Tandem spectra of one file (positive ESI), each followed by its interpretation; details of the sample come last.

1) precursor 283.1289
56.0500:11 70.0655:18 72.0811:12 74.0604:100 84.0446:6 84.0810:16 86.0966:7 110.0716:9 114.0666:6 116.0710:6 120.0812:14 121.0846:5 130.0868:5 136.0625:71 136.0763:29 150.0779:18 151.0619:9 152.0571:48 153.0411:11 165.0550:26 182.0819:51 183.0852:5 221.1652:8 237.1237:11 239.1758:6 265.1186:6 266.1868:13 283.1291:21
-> [M+H]+ of C13H18N2O5; a weak lead is Thr-Tyr, CC(O)C(N)C(=O)NC(Cc1ccc(O)cc1)C(=O)O or something close to it. RT 0.5 min.
Structure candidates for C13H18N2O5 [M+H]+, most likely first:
Thr-Tyr, CC(O)C(N)C(=O)NC(Cc1ccc(O)cc1)C(=O)O: 0.59
other: 0.41

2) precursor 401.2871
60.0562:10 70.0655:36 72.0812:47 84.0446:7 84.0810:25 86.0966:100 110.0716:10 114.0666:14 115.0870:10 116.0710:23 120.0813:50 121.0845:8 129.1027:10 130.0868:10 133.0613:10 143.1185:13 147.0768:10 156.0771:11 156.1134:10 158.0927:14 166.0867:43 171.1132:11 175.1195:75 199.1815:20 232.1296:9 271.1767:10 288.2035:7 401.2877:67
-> Assigned ions: 175.1195 C6H15N4O2+, 86.0966 C5H12N+. [M+H]+ of C18H36N6O4; a weak lead is Arg-Ile-Leu, CCC(C)C(NC(=O)C(N)CCCN=C(N)N)C(=O)NC(CC(C)C)C(=O)O or something close to it. RT 0.5 min.

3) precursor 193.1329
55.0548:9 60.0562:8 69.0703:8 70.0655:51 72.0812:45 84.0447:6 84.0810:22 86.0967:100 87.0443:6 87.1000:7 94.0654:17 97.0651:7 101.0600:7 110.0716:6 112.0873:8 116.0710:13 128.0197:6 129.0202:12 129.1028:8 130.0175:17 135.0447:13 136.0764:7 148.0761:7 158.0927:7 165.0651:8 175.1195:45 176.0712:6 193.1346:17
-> Peaks explained: 86.0967 C5H12N+, 70.0655 C4H8N+. Tentative composition C11H17N2O+. RT 0.5 min.

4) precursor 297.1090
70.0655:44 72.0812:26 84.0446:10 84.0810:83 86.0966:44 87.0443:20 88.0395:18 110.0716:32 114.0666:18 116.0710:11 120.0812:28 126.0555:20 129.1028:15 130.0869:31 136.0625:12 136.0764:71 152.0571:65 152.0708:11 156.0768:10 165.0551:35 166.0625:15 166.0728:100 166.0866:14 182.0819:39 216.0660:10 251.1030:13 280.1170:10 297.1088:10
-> Fragment formulas: 182.0819 C9H12NO3+, 165.0551 C9H9O3+, 136.0764 C8H10NO+, 86.0966 C5H12N+, 84.0810 C5H10N+, 70.0655 C4H8N+. Ion formula C13H17N2O6+; adduct and structure open. RT 0.5 min.

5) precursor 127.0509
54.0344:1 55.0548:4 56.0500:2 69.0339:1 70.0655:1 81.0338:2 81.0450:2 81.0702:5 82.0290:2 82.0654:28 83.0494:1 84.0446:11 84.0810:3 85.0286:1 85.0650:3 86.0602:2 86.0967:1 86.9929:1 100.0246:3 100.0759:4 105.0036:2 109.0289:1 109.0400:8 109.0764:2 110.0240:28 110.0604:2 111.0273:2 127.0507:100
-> Likely Thymine, Cc1cnc(O)nc1O (C5H6N2O2, [M+H]+). RT 0.5 min.
Structure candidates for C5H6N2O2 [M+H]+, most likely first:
Thymine, Cc1cnc(O)nc1O: 0.85
other: 0.15

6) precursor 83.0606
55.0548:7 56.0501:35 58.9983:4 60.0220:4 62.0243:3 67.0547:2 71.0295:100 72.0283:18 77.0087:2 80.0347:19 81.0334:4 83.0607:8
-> Likely formula C4H6N2 ([M+H]+, ion C4H7N2+). Much of the strong signal is not assigned to this ion. RT 0.5 min.

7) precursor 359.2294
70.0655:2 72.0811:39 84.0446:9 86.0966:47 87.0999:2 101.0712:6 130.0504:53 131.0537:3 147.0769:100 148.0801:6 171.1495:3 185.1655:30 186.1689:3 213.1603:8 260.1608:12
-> Fragments: 260.1608 C11H22N3O4+, 185.1655 C10H21N2O+, 147.0769 C5H11N2O3+, 130.0504 C5H8NO3+, 86.0966 C5H12N+, 72.0811 C4H10N+. Likely formula C16H30N4O5 ([M+H]+, ion C16H31N4O5+). RT 0.5 min.
Structure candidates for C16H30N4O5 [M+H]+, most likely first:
Val-Leu-Gln, CC(C)CC(NC(=O)C(N)C(C)C)C(=O)NC(CCC(N)=O)C(=O)O: 0.21
Val-Ile-Gln, CCC(C)C(NC(=O)C(N)C(C)C)C(=O)NC(CCC(N)=O)C(=O)O: 0.12
other: 0.67

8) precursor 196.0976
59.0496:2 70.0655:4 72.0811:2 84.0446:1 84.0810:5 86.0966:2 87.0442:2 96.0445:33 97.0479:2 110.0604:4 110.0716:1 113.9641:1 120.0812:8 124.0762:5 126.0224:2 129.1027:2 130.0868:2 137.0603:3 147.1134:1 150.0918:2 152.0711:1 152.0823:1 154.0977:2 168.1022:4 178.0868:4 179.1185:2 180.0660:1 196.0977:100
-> Fragments: 168.1022 C9H14NO2+, 124.0762 C7H10NO+, 120.0812 C8H10N+, 110.0604 C6H8NO+, 96.0445 C5H6NO+, 84.0810 C5H10N+. Tentative composition C10H14NO3+. RT 0.6 min.

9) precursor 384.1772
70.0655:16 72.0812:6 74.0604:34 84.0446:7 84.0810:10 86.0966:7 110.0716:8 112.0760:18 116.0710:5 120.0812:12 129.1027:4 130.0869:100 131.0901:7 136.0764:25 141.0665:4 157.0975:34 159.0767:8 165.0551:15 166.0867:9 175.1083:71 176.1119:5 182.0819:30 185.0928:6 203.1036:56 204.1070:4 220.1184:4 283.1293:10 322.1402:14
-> Fragments: 203.1036 C8H15N2O4+, 175.1083 C7H15N2O3+, 157.0975 C7H13N2O2+, 130.0869 C6H12NO2+. Likely Thr-Thr-Tyr, CC(O)C(N)C(=O)NC(C(=O)NC(Cc1ccc(O)cc1)C(=O)O)C(C)O or a close isomer (C17H25N3O7, [M+H]+). RT 0.6 min.
Structure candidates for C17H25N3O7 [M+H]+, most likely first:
Thr-Thr-Tyr, CC(O)C(N)C(=O)NC(C(=O)NC(Cc1ccc(O)cc1)C(=O)O)C(C)O: 0.72
other: 0.28

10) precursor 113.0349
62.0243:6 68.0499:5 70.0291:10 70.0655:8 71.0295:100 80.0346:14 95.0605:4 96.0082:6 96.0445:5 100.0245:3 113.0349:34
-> Main product ions: 96.0082 C4H2NO2+, 70.0291 C3H4NO+. Likely formula C4H4N2O2 ([M+H]+, ion C4H5N2O2+). Much of the strong signal is not assigned to this ion. RT 0.7 min.

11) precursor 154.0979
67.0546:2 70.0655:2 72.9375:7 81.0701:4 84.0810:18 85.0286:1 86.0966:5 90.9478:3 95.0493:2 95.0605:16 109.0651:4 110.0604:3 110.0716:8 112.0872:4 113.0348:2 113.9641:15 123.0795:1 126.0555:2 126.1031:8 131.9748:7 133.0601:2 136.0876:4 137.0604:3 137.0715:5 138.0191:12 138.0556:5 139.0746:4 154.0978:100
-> Likely formula C7H11N3O ([M+H]+, ion C7H12N3O+). RT 0.7 min.
Structure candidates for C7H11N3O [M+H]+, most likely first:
N-Acetylhistamine, CC(=O)NCCc1c[nH]cn1: 0.45
other: 0.55

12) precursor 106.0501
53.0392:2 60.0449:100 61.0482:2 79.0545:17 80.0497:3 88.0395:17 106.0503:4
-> Assigned ions: 88.0395 C3H6NO2+, 60.0449 C2H6NO+. Likely SERINE, NC(CO)C(=O)O (C3H7NO3, [M+H]+). Likely class: Carboxylic acids and derivatives. RT 0.7 min.
Structure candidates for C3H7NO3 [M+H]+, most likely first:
SERINE, NC(CO)C(=O)O: 0.84
other: 0.16

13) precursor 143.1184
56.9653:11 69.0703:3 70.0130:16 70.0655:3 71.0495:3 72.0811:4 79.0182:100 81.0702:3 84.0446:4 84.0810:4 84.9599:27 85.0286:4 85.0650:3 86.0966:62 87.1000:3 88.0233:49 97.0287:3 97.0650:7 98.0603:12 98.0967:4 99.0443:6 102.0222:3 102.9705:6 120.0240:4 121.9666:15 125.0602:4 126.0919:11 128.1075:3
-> Tentative composition C7H15N2O+. May be an in-source fragment. Much of the strong signal is not assigned to this ion. RT 0.7 min.

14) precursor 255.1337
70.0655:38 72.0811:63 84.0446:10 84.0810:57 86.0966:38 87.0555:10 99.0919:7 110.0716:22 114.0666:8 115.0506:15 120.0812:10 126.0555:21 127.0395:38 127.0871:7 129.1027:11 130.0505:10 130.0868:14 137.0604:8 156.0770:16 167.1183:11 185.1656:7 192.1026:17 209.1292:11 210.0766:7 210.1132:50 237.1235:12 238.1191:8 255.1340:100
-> Tentative composition C12H19N2O4+. A better scan would help confirm this. RT 0.7 min.

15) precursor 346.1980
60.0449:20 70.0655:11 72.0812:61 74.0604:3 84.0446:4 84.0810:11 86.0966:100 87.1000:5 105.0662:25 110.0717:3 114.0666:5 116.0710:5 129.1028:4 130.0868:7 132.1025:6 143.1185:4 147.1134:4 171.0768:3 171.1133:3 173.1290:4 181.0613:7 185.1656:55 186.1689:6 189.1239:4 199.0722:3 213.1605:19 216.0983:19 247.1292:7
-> Likely formula C15H27N3O6 ([M+H]+, ion C15H28N3O6+). RT 0.7 min.
Structure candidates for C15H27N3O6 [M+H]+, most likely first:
Val-Leu-Asp, CC(C)CC(NC(=O)C(N)C(C)C)C(=O)NC(CC(=O)O)C(=O)O: 0.11
Val-Ile-Asp, CCC(C)C(NC(=O)C(N)C(C)C)C(=O)NC(CC(=O)O)C(=O)O: 0.05
Leu-Val-Asp, CC(C)CC(N)C(=O)NC(C(=O)NC(CC(=O)O)C(=O)O)C(C)C: 0.03
other: 0.81

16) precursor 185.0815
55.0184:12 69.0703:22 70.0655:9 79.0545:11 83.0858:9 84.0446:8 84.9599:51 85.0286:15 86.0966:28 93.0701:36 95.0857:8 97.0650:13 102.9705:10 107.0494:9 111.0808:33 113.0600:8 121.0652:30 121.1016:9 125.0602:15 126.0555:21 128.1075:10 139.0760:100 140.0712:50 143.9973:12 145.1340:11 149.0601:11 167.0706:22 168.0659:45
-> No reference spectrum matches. No confident formula. Precursor loses H2O to 167.0706, CH2O2 to 139.0760, CH2O2 + H2O to 121.0652, C2H2O3 to 111.0808. Fragments with one fitting formula: 140.0712 C7H10NO2+, 139.0760 C8H11O2+, 93.0701 C7H9+. RT 0.8 min.

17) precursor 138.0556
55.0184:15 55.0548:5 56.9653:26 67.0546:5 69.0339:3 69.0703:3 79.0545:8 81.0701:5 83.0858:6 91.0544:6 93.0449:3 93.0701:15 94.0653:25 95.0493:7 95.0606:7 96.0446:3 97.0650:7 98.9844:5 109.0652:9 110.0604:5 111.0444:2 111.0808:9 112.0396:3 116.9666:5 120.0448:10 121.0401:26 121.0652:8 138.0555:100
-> Ion formula C7H8NO2+; adduct and structure open. A better scan would help confirm this. RT 0.8 min.

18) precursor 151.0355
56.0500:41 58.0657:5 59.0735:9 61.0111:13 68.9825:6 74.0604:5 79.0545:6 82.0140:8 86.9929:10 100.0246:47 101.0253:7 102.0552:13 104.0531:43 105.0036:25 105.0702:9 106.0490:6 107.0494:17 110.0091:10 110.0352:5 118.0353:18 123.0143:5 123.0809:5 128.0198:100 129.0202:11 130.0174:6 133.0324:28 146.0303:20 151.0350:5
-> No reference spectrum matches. No confident formula. Fragments with one fitting formula: 79.0545 C6H7+. RT 0.8 min.

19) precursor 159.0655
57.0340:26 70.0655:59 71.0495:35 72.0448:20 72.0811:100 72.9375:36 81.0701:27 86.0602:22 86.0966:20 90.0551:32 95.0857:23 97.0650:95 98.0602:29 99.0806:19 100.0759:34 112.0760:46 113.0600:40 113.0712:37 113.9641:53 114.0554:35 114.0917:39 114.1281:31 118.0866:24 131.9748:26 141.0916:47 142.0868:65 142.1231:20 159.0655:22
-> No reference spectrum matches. No confident formula. Precursor loses CH2O2 to 113.0600. Fragments with one fitting formula: 113.0712 C5H9N2O+, 113.0600 C6H9O2+, 97.0650 C6H9O+. RT 0.8 min.

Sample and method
Species: Mus musculus
MS platform: Q-Exactive
Preparation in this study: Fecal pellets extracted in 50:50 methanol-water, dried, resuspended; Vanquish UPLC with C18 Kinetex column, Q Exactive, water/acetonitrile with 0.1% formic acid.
Material: feces
Study: assorted dataset
